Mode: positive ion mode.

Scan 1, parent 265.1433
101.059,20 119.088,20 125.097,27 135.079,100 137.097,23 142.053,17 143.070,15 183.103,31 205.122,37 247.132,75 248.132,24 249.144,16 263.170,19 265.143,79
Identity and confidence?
Composition C15H21O4+; not identified further. Much of the strong signal is not assigned to this ion. RT = 274 s

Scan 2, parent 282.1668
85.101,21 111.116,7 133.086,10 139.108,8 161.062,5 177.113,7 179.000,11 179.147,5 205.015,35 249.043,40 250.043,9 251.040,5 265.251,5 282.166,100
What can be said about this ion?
Low-mass fragments fit 133.086 C6H13O3+, 111.116 C8H15+, 85.101 C6H13+. Often a marker: 133.086 (polyethylene glycol unit); isomers are possible. No confident formula. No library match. RT = 401 s

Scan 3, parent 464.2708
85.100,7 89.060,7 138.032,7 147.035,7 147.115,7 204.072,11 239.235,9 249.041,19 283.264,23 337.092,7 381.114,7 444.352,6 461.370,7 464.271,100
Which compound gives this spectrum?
Low-mass fragments fit 89.060 C4H9O2+, 85.100 C6H13+. Often a marker: 89.060 (polyethylene glycol unit); isomers are possible. No confident formula. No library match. RT = 435 s

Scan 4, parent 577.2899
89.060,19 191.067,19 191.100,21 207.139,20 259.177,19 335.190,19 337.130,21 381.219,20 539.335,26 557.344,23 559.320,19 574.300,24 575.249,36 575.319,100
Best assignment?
Low-mass fragments fit 89.060 C4H9O2+. Often a marker: 89.060 (polyethylene glycol unit); isomers are possible. No confident formula. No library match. RT = 236 s

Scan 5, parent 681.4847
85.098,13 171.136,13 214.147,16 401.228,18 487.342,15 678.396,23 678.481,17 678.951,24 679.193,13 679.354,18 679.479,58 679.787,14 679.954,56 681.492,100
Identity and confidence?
No confident formula. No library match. RT = 523 s

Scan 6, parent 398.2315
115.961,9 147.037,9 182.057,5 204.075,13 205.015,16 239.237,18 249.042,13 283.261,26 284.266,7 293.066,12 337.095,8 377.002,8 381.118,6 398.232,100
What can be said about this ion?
No confident formula. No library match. RT = 438 s

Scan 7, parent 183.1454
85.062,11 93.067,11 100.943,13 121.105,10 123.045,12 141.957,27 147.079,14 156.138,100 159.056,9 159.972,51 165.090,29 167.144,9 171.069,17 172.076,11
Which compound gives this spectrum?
No confident formula. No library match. RT = 178 s

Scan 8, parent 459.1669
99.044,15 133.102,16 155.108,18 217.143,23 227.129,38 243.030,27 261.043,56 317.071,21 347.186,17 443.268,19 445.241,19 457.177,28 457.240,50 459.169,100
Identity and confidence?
No confident formula. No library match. RT = 239 s

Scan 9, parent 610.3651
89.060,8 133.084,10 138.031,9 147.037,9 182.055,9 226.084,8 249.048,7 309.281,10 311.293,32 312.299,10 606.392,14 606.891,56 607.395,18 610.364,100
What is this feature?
Low-mass fragments fit 89.060 C4H9O2+. No confident formula. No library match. RT = 462 s

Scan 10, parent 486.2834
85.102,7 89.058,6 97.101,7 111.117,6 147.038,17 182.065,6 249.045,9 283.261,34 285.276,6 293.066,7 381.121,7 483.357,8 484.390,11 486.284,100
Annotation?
Low-mass fragments fit 111.117 C8H15+, 97.101 C7H13+, 85.102 C6H13+. No confident formula. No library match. RT = 434 s

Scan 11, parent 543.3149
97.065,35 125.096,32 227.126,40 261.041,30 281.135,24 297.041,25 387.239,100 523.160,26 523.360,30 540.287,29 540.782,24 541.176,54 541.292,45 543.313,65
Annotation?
Low-mass fragments fit 125.096 C8H13O+, 97.065 C6H9O+. No confident formula. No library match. RT = 263 s

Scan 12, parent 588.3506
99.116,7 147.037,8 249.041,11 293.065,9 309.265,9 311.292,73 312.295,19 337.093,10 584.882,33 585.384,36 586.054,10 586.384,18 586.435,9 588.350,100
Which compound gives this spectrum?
Low-mass fragments fit 99.116 C7H15+. No confident formula. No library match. RT = 463 s

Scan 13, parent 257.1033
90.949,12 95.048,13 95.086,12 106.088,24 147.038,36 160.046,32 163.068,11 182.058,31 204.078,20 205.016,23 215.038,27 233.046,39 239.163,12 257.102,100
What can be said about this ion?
Low-mass fragments fit 95.086 C7H11+. No confident formula. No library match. RT = 151 s

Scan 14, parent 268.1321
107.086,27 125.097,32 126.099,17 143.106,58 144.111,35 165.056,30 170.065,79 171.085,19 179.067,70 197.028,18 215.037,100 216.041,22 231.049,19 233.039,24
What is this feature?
No confident formula. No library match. RT = 52 s

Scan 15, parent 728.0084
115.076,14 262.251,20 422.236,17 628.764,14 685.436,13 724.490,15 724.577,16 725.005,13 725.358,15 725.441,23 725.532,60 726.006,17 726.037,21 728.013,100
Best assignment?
Low-mass fragments fit 115.076 C6H11O2+. No confident formula. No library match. RT = 548 s
